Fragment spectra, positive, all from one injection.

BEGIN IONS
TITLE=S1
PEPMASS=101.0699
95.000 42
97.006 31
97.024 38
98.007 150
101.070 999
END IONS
Best ion formula, uncertain: C4H9N2O+. This scan alone may not settle the call. Retention 12.5 min.

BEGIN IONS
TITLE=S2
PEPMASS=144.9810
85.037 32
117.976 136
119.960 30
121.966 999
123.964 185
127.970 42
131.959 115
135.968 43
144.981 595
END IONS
Reads as inorganic or metal-containing ion. Confidence 0.80. Retention 12.8 min.

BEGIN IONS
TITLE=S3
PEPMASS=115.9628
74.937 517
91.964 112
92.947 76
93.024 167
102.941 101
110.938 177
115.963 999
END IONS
Reads as inorganic or metal-containing ion. Confidence 0.80. Retention 12.8 min.

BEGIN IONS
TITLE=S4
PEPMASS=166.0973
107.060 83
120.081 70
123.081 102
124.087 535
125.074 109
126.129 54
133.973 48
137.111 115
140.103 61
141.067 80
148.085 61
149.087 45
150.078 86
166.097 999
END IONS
C8H12N3O+; most likely C8H11N3O as [M+H]+. No structure assigned. Retention 12.8 min.

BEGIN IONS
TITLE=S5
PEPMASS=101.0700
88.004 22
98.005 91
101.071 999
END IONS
Best ion formula, uncertain: C4H9N2O+. This scan alone may not settle the call. Retention 13.0 min.

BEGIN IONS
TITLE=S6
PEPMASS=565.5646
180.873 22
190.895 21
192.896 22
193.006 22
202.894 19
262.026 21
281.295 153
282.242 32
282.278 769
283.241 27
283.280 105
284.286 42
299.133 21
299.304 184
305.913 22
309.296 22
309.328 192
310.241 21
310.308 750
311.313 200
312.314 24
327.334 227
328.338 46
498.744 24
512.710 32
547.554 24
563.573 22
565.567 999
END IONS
[M+H]+ of C36H72N2O2; probably N-[2-(hexadecanoylamino)ethyl]octadecanamide, CCCCCCCCCCCCCCCCCC(=O)NCCNC(=O)CCCCCCCCCCCCCCC or a near isomer. Confidence 0.72. Retention 13.0 min.
Peaks:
  m/z 281.295 C18H37N2+
  m/z 282.242 C17H32NO2+
  m/z 282.278 C18H36NO+
  m/z 299.304 C18H39N2O+
  m/z 310.308 C20H40NO+
  m/z 327.334 C20H43N2O+
  m/z 565.567 C36H73N2O2+ precursor
Structure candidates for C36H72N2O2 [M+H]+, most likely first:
  N-[2-(hexadecanoylamino)ethyl]octadecanamide, CCCCCCCCCCCCCCCCCC(=O)NCCNC(=O)CCCCCCCCCCCCCCC, p=0.72
  not listed, p=0.28

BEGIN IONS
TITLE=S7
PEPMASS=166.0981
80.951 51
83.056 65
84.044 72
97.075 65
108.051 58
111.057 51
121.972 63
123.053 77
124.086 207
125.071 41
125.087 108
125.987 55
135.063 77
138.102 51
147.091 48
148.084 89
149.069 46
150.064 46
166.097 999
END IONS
Best ion formula, uncertain: C8H12N3O+. Retention 13.2 min.

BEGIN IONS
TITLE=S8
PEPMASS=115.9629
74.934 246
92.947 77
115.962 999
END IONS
Reads as inorganic or metal-containing ion. This scan alone may not settle the call. Confidence 0.76. Retention 13.3 min.

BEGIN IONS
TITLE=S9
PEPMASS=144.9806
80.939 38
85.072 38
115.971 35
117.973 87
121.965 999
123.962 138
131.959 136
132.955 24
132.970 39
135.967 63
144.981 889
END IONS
Reads as inorganic or metal-containing ion. Confidence 0.80. Retention 13.4 min.

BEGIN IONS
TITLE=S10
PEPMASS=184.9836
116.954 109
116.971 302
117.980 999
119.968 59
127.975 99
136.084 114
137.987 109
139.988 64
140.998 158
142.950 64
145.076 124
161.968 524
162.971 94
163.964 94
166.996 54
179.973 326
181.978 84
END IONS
Reads as inorganic or metal-containing ion. Confidence 0.80. Retention 13.4 min.

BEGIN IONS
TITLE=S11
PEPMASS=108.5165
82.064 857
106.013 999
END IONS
Reads as inorganic or metal-containing ion. This scan alone may not settle the call. Confidence 0.71. Retention 13.4 min.

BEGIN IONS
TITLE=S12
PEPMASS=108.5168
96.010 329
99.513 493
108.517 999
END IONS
Reads as inorganic or metal-containing ion. This scan alone may not settle the call. Confidence 0.56. Retention 13.4 min.

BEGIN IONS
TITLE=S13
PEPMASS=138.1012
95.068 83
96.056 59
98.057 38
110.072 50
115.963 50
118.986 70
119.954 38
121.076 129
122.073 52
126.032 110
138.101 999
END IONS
Best ion formula, uncertain: C7H12N3+. This scan alone may not settle the call. Retention 13.5 min.

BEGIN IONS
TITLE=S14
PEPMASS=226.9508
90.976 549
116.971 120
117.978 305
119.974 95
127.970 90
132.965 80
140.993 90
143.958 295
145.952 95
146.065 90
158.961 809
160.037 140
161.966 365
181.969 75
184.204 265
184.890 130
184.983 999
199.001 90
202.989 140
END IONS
Reads as inorganic or metal-containing ion. Confidence 0.80. Retention 13.5 min.

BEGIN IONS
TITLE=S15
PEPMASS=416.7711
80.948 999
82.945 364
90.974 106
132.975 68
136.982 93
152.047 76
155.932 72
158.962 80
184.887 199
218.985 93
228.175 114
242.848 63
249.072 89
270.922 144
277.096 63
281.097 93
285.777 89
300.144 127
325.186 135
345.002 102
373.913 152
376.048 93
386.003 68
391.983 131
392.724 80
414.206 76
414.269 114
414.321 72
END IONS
Reads as inorganic or metal-containing ion. This scan alone may not settle the call. Confidence 0.66. Retention 13.7 min.

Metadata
Species: Citrus sinensis
MS platform: maXis 4G
Preparation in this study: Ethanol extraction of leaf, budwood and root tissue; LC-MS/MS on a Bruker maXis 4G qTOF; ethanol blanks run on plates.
Health: Sick
Setting: orchard grove
Strain: Parson Brown scion
Disease rating: 3.5
Extract: ethanol
Material: Roots
Genotype: rootstock Sour Orange
Title: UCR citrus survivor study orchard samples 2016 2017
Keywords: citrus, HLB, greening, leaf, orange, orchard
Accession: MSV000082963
